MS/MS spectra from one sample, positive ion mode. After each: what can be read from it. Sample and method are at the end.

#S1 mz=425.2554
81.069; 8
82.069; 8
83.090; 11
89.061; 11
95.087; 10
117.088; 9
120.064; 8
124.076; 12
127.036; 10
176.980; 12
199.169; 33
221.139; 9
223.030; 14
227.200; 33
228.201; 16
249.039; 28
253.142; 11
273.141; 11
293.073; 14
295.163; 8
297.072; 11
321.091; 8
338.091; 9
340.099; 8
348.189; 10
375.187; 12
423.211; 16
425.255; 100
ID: No confident match or formula. Elutes at 506 s.

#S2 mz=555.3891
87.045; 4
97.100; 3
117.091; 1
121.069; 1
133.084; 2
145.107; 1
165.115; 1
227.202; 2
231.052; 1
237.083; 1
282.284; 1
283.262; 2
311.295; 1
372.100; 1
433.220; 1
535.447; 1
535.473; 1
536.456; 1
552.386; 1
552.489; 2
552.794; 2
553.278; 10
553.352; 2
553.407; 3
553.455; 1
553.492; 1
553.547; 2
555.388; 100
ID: Best ion formula, uncertain: C29H56NaO8+. Another ion of the same compound would help confirm this. Elutes at 512 s.

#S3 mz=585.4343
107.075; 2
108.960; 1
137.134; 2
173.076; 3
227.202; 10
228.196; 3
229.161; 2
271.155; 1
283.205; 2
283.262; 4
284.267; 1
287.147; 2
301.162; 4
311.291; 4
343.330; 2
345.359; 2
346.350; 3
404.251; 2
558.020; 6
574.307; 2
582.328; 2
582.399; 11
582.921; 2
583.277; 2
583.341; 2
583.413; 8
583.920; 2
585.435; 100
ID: Best ion formula, uncertain: C33H61O8+. A better scan would help confirm this. Elutes at 512 s.

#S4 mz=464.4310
85.100; 7 [C6H13+]
89.060; 33
90.062; 7
103.074; 7
133.081; 16
135.120; 9
151.074; 8
174.974; 6
177.110; 15
186.925; 7
195.123; 21 [C8H19O5+]
196.944; 9
227.210; 7
256.229; 8
283.259; 7
294.070; 7
300.066; 7
302.224; 7
311.296; 32
312.299; 9
341.343; 10
385.358; 9
419.223; 11
446.266; 8
447.405; 100 [C26H55O5+ loss of NH3]
448.409; 26
449.407; 11
462.307; 13
ID: C26H58NO5+; most likely C26H54O5 as [M+NH4]+. No structure assigned. Elutes at 513 s.
Ranked candidates for C26H54O5 [M+NH4]+: 2-[2-[2-(2-octadecoxyethoxy)ethoxy]ethoxy]ethanol, CCCCCCCCCCCCCCCCCCOCCOCCOCCOCCO: 0.38; not listed: 0.62

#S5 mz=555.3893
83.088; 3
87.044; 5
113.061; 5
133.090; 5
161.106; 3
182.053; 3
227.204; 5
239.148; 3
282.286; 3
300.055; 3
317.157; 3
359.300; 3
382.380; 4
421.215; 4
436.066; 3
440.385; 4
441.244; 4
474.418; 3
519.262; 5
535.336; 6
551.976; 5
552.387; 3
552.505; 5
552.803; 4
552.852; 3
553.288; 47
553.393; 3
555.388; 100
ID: Not annotated. Elutes at 514 s.

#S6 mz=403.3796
85.101; 9 [C6H13+]
89.061; 42
90.063; 6
103.074; 6 [C5H11O2+]
107.070; 7 [C4H11O3+]
111.122; 7
113.125; 6
123.116; 9 [C9H15+]
133.085; 27
151.096; 100 [C6H15O4+]
164.986; 5
168.095; 7
171.135; 11
175.157; 6
184.004; 6
211.256; 5
247.931; 6
253.302; 6
321.145; 9
329.315; 6
339.324; 10 [C22H43O2+ loss of C2H8O2]
355.205; 6
359.216; 6
368.998; 5
389.156; 5
401.174; 5
401.225; 8
403.381; 24 [C24H51O4+ precursor]
ID: C24H51O4+; most likely C24H50O4 as [M+H]+. No structure assigned. Elutes at 515 s.
Ranked candidates for C24H50O4 [M+H]+: 2-[2-(2-octadecoxyethoxy)ethoxy]ethanol, CCCCCCCCCCCCCCCCCCOCCOCCOCCO: 0.38; not listed: 0.62

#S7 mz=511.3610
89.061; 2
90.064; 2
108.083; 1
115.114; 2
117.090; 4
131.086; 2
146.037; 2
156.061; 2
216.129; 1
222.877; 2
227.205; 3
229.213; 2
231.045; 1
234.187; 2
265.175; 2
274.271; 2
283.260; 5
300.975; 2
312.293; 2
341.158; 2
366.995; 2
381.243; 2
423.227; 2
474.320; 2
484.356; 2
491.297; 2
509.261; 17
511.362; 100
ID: Unknown. Elutes at 515 s.

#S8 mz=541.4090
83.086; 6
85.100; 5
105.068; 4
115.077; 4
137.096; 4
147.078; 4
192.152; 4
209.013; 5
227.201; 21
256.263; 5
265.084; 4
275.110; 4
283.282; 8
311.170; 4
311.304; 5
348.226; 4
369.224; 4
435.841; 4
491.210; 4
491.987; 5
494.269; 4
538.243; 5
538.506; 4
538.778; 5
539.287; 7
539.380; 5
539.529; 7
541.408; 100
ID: No annotation. Elutes at 517 s.

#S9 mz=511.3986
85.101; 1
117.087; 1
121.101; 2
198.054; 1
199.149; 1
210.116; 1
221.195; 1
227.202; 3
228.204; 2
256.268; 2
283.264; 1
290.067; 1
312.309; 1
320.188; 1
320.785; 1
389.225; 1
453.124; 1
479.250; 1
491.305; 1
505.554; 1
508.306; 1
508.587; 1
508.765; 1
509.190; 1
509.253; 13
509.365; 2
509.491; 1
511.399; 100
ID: Best ion formula, uncertain: C28H56NaO6+. A better scan would help confirm this. Elutes at 521 s.

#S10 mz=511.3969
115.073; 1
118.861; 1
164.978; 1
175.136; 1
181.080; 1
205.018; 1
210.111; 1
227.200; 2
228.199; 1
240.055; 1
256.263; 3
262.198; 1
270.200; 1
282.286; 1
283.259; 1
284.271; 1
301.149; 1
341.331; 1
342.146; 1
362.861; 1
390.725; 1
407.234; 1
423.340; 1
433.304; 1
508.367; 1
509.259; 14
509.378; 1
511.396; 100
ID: Best ion formula, uncertain: C28H56NaO6+. A better scan would help confirm this. Elutes at 522 s.

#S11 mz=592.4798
117.090; 4 [C6H13O2+]
173.152; 4
199.169; 100 [C12H23O2+]
200.172; 13
227.201; 89 [C14H27O2+]
228.205; 15
255.236; 5
310.310; 4 [C20H40NO+]
311.293; 7 [C20H39O2+]
339.329; 4
592.478; 41 [C32H66NO8+ precursor]
ID: Best ion formula, uncertain: C32H66NO8+. Another ion of the same compound would help confirm this. Elutes at 522 s.

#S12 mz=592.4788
171.138; 14 [C10H19O2+]
199.169; 99 [C12H23O2+]
200.173; 12
227.201; 100 [C14H27O2+]
228.205; 16
255.233; 21 [C16H31O2+]
311.296; 5
592.479; 53 [C32H66NO8+ precursor]
ID: Best ion formula, uncertain: C32H66NO8+. Another ion of the same compound would help confirm this. Elutes at 523 s.

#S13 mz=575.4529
117.089; 4
171.139; 52
172.143; 7
199.169; 100 [C12H23O2+]
200.170; 10
227.200; 97 [C14H27O2+]
228.204; 18
255.233; 57 [C16H31O2+]
256.235; 11
573.421; 4
ID: Composition C32H63O8+; not identified further. A better scan would help confirm this. Elutes at 524 s.
Ranked candidates for C32H62O8 [M+H]+: CCCCCCCCCCCC(=O)OCCOCCOCCOCCOCCOC(=O)CCCCCCCCC: 0.10; not listed: 0.90

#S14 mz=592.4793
171.137; 73 [C10H19O2+]
172.143; 7
199.169; 46 [C12H23O2+]
200.172; 7
227.202; 59
228.201; 6
255.232; 100 [C16H31O2+]
256.235; 17
311.290; 5
575.451; 4 [C32H63O8+ loss of NH3]
592.479; 66 [C32H66NO8+ precursor]
ID: Best ion formula, uncertain: C32H66NO8+. Another ion of the same compound would help confirm this. Elutes at 525 s.

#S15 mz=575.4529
171.137; 98 [C10H19O2+]
199.170; 49
200.171; 4
227.203; 67
247.210; 4
255.231; 100 [C16H31O2+]
256.235; 22
393.259; 4
572.031; 4
572.421; 9
573.363; 5
ID: Composition C32H63O8+; not identified further. A better scan would help confirm this. Elutes at 525 s.
Ranked candidates for C32H62O8 [M+H]+: CCCCCCCCCCCC(=O)OCCOCCOCCOCCOCCOC(=O)CCCCCCCCC: 0.10; not listed: 0.90

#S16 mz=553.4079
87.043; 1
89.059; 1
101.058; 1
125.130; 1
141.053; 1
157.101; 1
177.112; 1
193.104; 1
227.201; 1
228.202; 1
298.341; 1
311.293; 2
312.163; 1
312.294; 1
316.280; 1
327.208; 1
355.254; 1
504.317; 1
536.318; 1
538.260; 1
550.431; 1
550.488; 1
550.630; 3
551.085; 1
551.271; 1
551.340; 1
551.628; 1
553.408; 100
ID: Composition C30H58NaO7+; not identified further. Another ion of the same compound would help confirm this. Elutes at 525 s.

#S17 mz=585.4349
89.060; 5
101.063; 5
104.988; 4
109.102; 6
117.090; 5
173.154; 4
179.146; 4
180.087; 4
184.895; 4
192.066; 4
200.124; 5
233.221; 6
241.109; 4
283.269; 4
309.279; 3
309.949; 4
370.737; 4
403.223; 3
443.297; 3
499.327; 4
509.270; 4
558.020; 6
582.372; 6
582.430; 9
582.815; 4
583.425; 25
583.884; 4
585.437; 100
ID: Not annotated. Elutes at 526 s.

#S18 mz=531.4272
117.094; 4
171.138; 13 [C10H19O2+]
199.169; 100 [C12H23O2+]
200.171; 9
227.201; 84 [C14H27O2+]
228.206; 11
255.232; 14 [C16H31O2+]
ID: Best ion formula, uncertain: C30H59O7+. Elutes at 526 s.
Ranked candidates for C30H58O7 [M+H]+: CCCCCCCCCCCC(=O)OCCOCCOCCOCCOC(=O)CCCCCCCCC: 0.48; not listed: 0.52

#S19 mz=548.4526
131.072; 4
133.086; 6
171.138; 12 [C10H19O2+]
199.169; 100 [C12H23O2+]
200.175; 16
227.201; 97 [C14H27O2+]
228.203; 29
255.230; 23 [C16H31O2+]
298.344; 7
311.294; 5 [C20H39O2+]
531.432; 7
532.428; 8
545.334; 4
545.378; 5
548.450; 18 [C30H62NO7+ precursor]
ID: Tentatively CCCCCCCCCCCC(=O)OCCOCCOCCOCCOC(=O)CCCCCCCCC or a related isomer (C30H58O7, [M+NH4]+). Elutes at 527 s.
Ranked candidates for C30H58O7 [M+NH4]+: CCCCCCCCCCCC(=O)OCCOCCOCCOCCOC(=O)CCCCCCCCC: 0.53; not listed: 0.47

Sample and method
Species: Homo sapiens
Mass spectrometer: maXis
Study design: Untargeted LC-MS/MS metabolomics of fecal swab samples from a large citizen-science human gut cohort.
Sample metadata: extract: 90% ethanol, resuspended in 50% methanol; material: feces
Project: AmericanGut3K dataset
